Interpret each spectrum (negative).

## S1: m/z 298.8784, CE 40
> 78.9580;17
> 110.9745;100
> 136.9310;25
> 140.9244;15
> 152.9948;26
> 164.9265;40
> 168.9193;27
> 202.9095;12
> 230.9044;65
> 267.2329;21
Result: Reads as inorganic or metal-containing ion. The spectrum may be mixed. Retention 12.0 min.

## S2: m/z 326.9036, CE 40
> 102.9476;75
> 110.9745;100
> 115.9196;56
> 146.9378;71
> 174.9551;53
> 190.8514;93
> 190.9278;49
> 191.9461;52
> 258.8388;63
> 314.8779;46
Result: Reads as inorganic or metal-containing ion. The spectrum may be mixed. Retention 12.0 min.

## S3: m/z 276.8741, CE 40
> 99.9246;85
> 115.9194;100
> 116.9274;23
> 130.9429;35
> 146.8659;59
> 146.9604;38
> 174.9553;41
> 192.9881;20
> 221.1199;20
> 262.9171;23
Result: Reads as inorganic or metal-containing ion. Retention 12.0 min.

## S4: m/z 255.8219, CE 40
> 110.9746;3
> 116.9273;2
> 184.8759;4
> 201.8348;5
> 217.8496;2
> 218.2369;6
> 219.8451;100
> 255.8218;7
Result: Reads as inorganic or metal-containing ion. Retention 12.0 min.

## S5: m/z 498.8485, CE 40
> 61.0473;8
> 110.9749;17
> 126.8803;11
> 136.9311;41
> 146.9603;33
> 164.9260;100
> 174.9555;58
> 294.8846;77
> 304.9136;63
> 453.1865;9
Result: Reads as inorganic or metal-containing ion. Retention 12.0 min.

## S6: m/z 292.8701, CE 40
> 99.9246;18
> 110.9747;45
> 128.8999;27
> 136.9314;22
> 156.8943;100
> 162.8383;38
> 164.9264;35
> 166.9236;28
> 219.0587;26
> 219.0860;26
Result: Reads as inorganic or metal-containing ion. Retention 12.0 min.

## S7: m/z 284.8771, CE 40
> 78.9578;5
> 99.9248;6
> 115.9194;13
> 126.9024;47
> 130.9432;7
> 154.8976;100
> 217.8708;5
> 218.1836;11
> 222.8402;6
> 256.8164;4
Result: Reads as inorganic or metal-containing ion. The spectrum may be mixed. Retention 12.0 min.

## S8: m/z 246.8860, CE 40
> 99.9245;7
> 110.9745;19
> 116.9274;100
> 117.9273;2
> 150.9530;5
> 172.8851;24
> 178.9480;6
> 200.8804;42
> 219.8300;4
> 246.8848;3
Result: Reads as inorganic or metal-containing ion. Retention 12.0 min.

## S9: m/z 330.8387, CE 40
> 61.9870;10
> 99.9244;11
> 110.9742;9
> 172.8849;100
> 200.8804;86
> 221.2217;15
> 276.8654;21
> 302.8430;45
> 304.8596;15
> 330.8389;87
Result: Reads as inorganic or metal-containing ion. Retention 12.0 min.

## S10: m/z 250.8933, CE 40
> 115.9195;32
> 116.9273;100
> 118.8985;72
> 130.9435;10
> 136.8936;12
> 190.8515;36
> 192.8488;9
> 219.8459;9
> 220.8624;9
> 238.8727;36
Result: Reads as inorganic or metal-containing ion. The spectrum may be mixed. Retention 12.0 min.

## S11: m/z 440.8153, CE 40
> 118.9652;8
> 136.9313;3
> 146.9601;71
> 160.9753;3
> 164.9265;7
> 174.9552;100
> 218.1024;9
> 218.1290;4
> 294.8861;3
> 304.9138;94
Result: Reads as inorganic or metal-containing ion. The spectrum may be mixed. Retention 12.0 min.

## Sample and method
Source: Edwardsiella tarda
Mass spectrometer: Agilent 6470A
Treatment: exogenous L-arginine
Material: Bacterial cells
Time: 5 h
Medium: M9 minimal medium
Strain: ATCC 15947
Sample: chromatography: Normal phase; Agilent ZORBAX Eclipse Plus C18 (100 x 2.1 mm, 3.5 µm)
Title: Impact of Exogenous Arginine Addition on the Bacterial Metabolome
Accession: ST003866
